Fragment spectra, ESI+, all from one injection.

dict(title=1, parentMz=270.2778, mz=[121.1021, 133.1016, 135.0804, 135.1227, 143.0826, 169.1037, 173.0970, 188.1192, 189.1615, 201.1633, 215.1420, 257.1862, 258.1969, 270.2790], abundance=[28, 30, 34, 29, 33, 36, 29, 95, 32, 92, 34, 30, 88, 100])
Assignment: Formula: undetermined. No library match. RT 1141 s.

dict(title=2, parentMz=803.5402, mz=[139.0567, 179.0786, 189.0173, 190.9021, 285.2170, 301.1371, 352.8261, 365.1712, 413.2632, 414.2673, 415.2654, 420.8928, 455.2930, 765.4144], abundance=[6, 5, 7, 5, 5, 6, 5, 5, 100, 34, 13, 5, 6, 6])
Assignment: Ion formula probably C48H76NaO8+. (p = 0.81). RT 1144 s.
Annotated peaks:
- 413.2632 C24H38NaO4+
- 285.2170 C18H30NaO+

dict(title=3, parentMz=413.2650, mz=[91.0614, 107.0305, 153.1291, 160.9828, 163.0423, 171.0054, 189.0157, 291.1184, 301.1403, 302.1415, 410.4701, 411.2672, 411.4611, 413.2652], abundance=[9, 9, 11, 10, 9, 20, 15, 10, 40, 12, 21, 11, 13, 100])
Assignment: Ion formula probably C24H38NaO4+. RT 664 s.

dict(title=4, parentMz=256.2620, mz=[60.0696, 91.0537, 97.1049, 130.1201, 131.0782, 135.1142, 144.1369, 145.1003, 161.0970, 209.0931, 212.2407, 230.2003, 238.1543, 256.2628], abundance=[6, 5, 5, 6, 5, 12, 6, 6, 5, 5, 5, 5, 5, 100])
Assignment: Formula: undetermined. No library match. RT 893 s.

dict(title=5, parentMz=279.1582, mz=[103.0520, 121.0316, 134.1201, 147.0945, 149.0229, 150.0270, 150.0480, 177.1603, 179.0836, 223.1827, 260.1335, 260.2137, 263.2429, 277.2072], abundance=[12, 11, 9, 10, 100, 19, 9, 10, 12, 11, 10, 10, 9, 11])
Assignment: Ion formula probably C16H23O4+. (p = 0.81). RT 665 s.
Annotated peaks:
- 179.0836 C14H11+ (loss of C2H12O4)
- 149.0229 C8H5O3+ (loss of C8H18O)

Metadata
Acquired on: maXis
Run type: blank
Title: Cave Bacteria Metabolic Profiling
